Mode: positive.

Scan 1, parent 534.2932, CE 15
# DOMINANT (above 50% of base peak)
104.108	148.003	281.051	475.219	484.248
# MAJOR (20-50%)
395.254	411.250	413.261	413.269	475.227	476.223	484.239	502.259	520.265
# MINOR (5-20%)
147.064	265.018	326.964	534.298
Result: Ion formula probably C24H50KNO7P+. This scan alone may not settle the call. It comes off at 177 s.

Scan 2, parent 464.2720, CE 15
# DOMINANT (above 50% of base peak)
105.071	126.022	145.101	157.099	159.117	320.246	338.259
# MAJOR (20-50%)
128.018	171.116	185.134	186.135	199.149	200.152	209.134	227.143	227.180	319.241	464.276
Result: Low-mass fragments fit 159.117 C12H15+, 145.101 C11H13+, 105.071 C8H9+. Formula: undetermined. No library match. It comes off at 186 s.

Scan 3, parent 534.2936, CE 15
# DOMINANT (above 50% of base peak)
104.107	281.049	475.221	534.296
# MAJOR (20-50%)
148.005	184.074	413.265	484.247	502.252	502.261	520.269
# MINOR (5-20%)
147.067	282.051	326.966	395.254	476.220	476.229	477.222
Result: Probably LPC 16:0, C24H50NO7P, as [M+K]+. It comes off at 193 s.
Annotated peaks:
104.107: C5H14NO+
475.221: C21H41KO7P+
476.220: C20H40KNO7P+
534.296: precursor

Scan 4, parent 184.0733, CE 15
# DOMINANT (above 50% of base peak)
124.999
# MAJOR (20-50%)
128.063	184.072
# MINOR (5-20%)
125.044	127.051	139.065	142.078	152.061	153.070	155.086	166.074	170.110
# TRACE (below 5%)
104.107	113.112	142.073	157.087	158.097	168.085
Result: Ion formula probably C5H15NO4P+. May be an in-source fragment. It comes off at 193 s.
Annotated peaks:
104.107: C5H14NO+
124.999: C2H6O4P+
184.072: precursor

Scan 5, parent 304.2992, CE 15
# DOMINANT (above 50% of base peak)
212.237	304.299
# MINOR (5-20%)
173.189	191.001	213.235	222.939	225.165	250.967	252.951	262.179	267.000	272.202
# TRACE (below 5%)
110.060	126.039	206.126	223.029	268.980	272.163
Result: [M]+ of C21H38N; a weak lead is Benzododecinium, CCCCCCCCCCCC[N+](C)(C)Cc1ccccc1 or something close to it. Class: Benzene and substituted derivatives. It comes off at 206 s.
Structure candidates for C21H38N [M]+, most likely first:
Benzododecinium, CCCCCCCCCCCC[N+](C)(C)Cc1ccccc1 0.58
other 0.42
Annotated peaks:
212.237: C14H30N+
304.299: precursor

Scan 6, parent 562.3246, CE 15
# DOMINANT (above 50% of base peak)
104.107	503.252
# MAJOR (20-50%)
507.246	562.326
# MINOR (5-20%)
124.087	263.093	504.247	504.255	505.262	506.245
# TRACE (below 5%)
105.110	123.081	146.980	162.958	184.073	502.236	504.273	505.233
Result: Tentatively the lipid LPC 18:0 (C26H54NO7P, [M+K]+). This scan alone may not settle the call. It comes off at 211 s.
Annotated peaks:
104.107: C5H14NO+
123.081: C8H11O+
503.252: C23H45KO7P+
504.247: C22H44KNO7P+
562.326: precursor

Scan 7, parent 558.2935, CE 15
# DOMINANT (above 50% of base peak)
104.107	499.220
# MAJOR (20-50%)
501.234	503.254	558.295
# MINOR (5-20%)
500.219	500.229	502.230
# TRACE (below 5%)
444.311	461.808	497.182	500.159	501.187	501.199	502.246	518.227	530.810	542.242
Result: Tentatively the lipid LPC 18:2 (C26H50NO7P, [M+K]+). It comes off at 220 s.
Annotated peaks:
104.107: C5H14NO+
499.220: C23H41KO7P+
500.219: C22H40KNO7P+
503.254: C23H45KO7P+
558.295: precursor

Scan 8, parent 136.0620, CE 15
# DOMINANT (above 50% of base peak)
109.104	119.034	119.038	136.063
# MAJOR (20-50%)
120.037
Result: Composition C5H6N5+; not identified further. This scan alone may not settle the call. It comes off at 220 s.

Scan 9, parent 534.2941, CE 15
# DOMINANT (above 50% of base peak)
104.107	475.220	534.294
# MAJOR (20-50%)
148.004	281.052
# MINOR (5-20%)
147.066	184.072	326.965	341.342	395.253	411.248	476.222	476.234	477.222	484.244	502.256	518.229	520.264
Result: Composition C24H50KNO7P+; not identified further. Another ion of the same compound would help confirm this. It comes off at 225 s.

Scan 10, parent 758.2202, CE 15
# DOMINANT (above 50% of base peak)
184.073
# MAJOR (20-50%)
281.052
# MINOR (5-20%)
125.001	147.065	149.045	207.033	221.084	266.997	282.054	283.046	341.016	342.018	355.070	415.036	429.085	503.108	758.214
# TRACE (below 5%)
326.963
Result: Likely siloxane background ion. The spectrum may be mixed. It comes off at 226 s.

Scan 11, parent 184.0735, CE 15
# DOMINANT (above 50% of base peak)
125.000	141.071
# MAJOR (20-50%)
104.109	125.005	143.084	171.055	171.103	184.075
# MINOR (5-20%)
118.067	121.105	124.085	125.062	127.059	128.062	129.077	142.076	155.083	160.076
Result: Ion formula probably C5H15NO4P+. This scan alone may not settle the call. Some main peaks are unassigned, so the spectrum may be mixed. It comes off at 229 s.

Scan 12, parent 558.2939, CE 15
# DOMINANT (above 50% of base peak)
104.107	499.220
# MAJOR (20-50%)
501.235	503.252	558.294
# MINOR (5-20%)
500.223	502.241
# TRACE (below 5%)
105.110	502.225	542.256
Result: Tentatively the lipid LPC 18:2 (C26H50NO7P, [M+K]+). It comes off at 236 s.
Annotated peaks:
104.107: C5H14NO+
499.220: C23H41KO7P+
503.252: C23H45KO7P+
558.294: precursor

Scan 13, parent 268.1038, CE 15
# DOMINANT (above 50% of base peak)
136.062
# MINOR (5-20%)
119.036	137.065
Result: Tentatively Adenosine, Nc1ncnc2c1ncn2C1OC(CO)C(O)C1O (C10H13N5O4, [M+H]+). It comes off at 244 s.
Structure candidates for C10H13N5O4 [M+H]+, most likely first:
Adenosine, Nc1ncnc2c1ncn2C1OC(CO)C(O)C1O 0.65
other 0.35
Annotated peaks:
119.036: C5H3N4+
136.062: C5H6N5+

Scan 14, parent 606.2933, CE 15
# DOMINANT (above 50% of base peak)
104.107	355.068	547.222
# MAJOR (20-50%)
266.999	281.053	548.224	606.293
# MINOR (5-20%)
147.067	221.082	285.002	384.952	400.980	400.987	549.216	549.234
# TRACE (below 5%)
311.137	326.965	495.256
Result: Mass differences fit C3H9N to 547.222. Low-mass fragments fit 104.107 C5H14NO+. Possible markers: 104.107 (choline). Formula: undetermined. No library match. It comes off at 258 s.

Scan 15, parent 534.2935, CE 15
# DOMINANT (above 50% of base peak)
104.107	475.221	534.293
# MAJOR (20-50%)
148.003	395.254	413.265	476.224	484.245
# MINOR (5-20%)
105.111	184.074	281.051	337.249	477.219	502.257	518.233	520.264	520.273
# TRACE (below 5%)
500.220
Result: Probably LPC 16:0, C24H50NO7P, as [M+K]+. It comes off at 260 s.
Annotated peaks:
104.107: C5H14NO+
475.221: C21H41KO7P+
534.293: precursor

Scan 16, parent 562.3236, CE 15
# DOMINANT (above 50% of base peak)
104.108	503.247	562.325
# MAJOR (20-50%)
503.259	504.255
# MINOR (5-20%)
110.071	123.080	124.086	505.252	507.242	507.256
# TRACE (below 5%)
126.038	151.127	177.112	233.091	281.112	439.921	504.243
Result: Ion formula probably C26H54KNO7P+. This scan alone may not settle the call. It comes off at 261 s.

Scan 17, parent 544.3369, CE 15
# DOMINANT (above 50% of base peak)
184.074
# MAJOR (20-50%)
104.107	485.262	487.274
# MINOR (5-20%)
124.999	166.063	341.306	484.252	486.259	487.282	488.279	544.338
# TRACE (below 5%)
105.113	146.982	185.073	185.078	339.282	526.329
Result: Probably LPC 20:4, C28H50NO7P, as [M+H]+. It comes off at 262 s.
Annotated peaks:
104.107: C5H14NO+
124.999: C2H6O4P+
166.063: C5H13NO3P+
184.074: C5H15NO4P+
341.306: C21H41O3+
487.282: C25H44O7P+
526.329: C28H49NO6P+
544.338: precursor

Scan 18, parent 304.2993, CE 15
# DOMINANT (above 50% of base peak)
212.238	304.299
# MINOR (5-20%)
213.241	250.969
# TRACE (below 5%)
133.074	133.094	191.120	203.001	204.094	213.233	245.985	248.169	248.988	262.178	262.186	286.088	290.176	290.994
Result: [M]+ of C21H38N; a weak lead is Benzododecinium, CCCCCCCCCCCC[N+](C)(C)Cc1ccccc1 or something close to it. Class: Benzene and substituted derivatives. This scan alone may not settle the call. It comes off at 262 s.
Structure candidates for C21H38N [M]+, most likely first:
Benzododecinium, CCCCCCCCCCCC[N+](C)(C)Cc1ccccc1 0.52
other 0.48
Annotated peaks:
212.238: C14H30N+
304.299: precursor

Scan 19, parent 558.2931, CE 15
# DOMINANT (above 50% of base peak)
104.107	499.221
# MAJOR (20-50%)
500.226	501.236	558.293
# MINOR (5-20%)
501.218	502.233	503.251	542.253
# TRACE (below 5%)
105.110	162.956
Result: Probably LPC 18:2, C26H50NO7P, as [M+K]+. Another ion of the same compound would help confirm this. It comes off at 270 s.
Annotated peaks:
104.107: C5H14NO+
162.956: C2H5KO4P+
499.221: C23H41KO7P+
558.293: precursor

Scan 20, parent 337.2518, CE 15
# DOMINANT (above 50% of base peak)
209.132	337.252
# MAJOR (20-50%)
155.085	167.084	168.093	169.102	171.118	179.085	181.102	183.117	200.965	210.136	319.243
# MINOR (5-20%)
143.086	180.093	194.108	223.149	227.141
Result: Probably not a sample metabolite as such: calcium adduct ion, CaC18H37N2O+. It comes off at 270 s.

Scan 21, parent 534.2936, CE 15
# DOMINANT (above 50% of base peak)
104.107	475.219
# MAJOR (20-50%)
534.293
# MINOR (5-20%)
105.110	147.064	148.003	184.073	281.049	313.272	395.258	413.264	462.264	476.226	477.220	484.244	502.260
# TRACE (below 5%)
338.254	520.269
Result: Ion formula probably C24H50KNO7P+. Another ion of the same compound would help confirm this. It comes off at 278 s.

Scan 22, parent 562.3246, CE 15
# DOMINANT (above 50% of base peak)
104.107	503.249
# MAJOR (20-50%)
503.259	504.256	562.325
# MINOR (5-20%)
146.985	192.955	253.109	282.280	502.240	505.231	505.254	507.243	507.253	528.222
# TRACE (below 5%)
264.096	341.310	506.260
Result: Ion formula probably C26H54KNO7P+. This scan alone may not settle the call. It comes off at 278 s.

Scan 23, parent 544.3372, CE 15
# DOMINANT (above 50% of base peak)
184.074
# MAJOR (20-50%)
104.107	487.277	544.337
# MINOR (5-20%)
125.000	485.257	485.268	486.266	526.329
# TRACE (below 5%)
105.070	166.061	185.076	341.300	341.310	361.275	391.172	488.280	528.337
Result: Probably LPC 20:4, C28H50NO7P, as [M+H]+. It comes off at 279 s.
Annotated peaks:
104.107: C5H14NO+
105.070: C8H9+
125.000: C2H6O4P+
184.074: C5H15NO4P+
485.268: C25H42O7P+
526.329: C28H49NO6P+
544.337: precursor

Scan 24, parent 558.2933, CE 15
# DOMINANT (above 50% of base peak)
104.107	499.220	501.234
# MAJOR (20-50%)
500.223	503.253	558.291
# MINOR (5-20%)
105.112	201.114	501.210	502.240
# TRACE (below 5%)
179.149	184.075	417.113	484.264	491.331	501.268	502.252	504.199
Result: Composition C26H50KNO7P+; not identified further. Another ion of the same compound would help confirm this. It comes off at 285 s.

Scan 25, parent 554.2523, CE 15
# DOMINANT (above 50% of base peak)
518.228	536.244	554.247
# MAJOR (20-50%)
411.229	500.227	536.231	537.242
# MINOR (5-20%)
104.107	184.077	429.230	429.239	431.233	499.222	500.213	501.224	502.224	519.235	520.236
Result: Mass differences fit H2O to 536.244. Low-mass fragments fit 104.107 C5H14NO+. Formula: undetermined. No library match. It comes off at 290 s.

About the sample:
Mass spectrometer: Waters SYNAPT G2-S
